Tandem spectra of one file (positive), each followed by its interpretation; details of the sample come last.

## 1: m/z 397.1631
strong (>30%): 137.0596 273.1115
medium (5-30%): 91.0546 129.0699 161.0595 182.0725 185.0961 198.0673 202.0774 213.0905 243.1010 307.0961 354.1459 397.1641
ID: Ion formula probably C23H25O6+. (p = 0.60). tR 417 s.
Assigned peaks: 91.0546 C7H7+; 129.0699 C10H9+; 137.0596 C8H9O2+; 161.0595 C10H9O2+; 182.0725 C13H10O+•; 185.0961 C13H13O+; 198.0673 C13H10O2+•; 202.0774 C16H10+•; 307.0961 C19H15O4+; 354.1459 C21H22O5+•; 397.1641 C23H25O6+ (precursor)

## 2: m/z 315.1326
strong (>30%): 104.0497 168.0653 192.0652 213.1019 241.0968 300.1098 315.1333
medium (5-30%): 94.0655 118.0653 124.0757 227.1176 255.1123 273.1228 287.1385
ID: Mass differences fit CO to 287.1385, C2H2O to 273.1228, C2H4O2 to 255.1123. Small ions: 118.0653 C8H8N+, 104.0497 C7H6N+, 94.0655 C6H8N+. Formula: undetermined. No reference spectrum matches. tR 433 s.

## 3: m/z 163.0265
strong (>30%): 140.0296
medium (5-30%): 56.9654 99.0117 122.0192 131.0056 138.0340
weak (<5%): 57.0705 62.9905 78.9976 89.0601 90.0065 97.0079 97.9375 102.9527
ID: Ion formula probably C6H8KN2O+. This ion alone may not settle the call. Much of the strong signal is not assigned to this ion. tR 427 s.

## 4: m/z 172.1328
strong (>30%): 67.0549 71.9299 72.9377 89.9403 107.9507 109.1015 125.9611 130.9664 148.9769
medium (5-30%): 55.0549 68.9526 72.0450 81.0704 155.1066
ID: Ion formula C9H18NO2+; adduct and structure open. Much of the strong signal is not assigned to this ion. tR 439 s.

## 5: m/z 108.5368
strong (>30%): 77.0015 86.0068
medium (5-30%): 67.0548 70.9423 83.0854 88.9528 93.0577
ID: Formula: undetermined. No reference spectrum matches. tR 429 s.

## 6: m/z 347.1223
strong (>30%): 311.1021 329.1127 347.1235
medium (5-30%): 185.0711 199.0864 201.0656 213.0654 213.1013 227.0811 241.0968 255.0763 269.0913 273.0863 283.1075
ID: Likely formula C17H18N2O6 ([M+H]+, ion C17H19N2O6+). (p = 0.89). tR 430 s.
Assigned peaks: 185.0711 C11H9N2O+; 199.0864 C12H11N2O+; 201.0656 C11H9N2O2+; 227.0811 C13H11N2O2+; 241.0968 C14H13N2O2+; 255.0763 C14H11N2O3+; 283.1075 C16H15N2O3+; 329.1127 C17H17N2O5+; 347.1235 C17H19N2O6+ (precursor)

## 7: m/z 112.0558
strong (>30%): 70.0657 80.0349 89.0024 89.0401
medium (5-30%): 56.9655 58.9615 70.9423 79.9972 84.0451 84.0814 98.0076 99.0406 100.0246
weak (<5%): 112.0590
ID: Formula: undetermined. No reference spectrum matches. tR 433 s.

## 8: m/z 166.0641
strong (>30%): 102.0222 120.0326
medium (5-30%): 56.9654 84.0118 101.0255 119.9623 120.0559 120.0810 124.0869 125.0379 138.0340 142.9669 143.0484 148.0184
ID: Reads as calcium adduct ion (CaC6H15ONa+). (p = 0.57). tR 422 s.

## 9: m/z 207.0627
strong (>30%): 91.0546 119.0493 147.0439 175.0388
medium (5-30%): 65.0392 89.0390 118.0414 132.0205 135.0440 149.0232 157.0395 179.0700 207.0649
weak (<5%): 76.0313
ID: Small ions: 91.0546 C7H7+, 65.0392 C5H5+. Commonly read as 91.0546 (benzyl or tropylium), though other structures fit. Formula: undetermined. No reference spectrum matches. tR 447 s.

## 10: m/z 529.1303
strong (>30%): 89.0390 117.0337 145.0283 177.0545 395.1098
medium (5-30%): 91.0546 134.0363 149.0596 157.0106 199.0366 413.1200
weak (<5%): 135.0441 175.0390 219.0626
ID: [M+Na]+ of C24H26O12; a weak lead is Feruloylmalate(4-O-8)Coniferyl alcohol-2, COc1cc(C(O)C(CO)Oc2ccc(C=CC(=O)OC(CC(=O)O)C(=O)O)cc2OC)ccc1O or something close to it. Class: Cinnamic acids and derivatives. (p = 0.54). tR 436 s.
Assigned peaks: 89.0390 C7H5+; 91.0546 C7H7+; 117.0337 C8H5O+; 135.0441 C8H7O2+; 145.0283 C9H5O2+; 149.0596 C9H9O2+; 157.0106 C4H6NaO5+; 177.0545 C10H9O3+; 199.0366 C10H8NaO3+; 395.1098 C20H20NaO7+; 413.1200 C20H22NaO8+

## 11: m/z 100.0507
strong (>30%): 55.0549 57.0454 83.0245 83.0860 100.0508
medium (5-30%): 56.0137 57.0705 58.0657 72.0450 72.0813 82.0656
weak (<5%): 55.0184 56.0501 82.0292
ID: Ion formula probably C3H6N3O+. (p = 0.80). tR 448 s.
Assigned peaks: 56.0137 C2H2NO+; 57.0454 C2H5N2+; 83.0245 C3H3N2O+; 100.0508 C3H6N3O+ (precursor)

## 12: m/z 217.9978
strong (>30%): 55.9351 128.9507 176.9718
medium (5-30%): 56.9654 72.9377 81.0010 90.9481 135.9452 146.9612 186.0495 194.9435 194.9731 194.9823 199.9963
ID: Likely inorganic or metal-containing ion. (p = 0.80). tR 431 s.

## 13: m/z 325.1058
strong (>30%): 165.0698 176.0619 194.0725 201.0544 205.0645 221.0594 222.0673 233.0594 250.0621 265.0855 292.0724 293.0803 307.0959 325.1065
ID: Ion formula C19H17O5+; adduct and structure open. (p = 1.00). tR 435 s.
Assigned peaks: 165.0698 C13H9+; 176.0619 C14H8+•; 194.0725 C14H10O+•; 201.0544 C12H9O3+; 205.0645 C15H9O+; 221.0594 C15H9O2+; 222.0673 C15H10O2+•; 233.0594 C16H9O2+; 250.0621 C16H10O3+•; 265.0855 C17H13O3+; 325.1065 C19H17O5+ (precursor)

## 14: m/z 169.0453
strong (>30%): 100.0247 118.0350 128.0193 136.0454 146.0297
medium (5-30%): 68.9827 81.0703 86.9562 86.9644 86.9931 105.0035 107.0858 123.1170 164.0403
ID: Reads as magnesium adduct ion (MgC5H9N2O3+). (p = 0.85). tR 413 s.

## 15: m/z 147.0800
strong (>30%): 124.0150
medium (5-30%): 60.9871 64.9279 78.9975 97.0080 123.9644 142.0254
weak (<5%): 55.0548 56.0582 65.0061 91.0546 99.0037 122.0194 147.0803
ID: Ion formula C10H11O+; adduct and structure open. This ion alone may not settle the call. Much of the strong signal is not assigned to this ion. tR 437 s.

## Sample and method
Organism or sample type: Arabidopsis thaliana
Mass spectrometer: Q Exactive
Preparation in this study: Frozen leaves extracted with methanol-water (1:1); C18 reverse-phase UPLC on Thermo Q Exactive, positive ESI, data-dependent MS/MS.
Sample: setting: far-red enriched light; time: 0 h after wounding; method: C18 reverse phase, positive ESI, Q Exactive; genotype: sulfotransferase 2a mutant; treatment: wounding; material: leaves; extract: methanol-water (1:1)
Dataset: Athaliana WT mutant 0-6h positive mode
MassIVE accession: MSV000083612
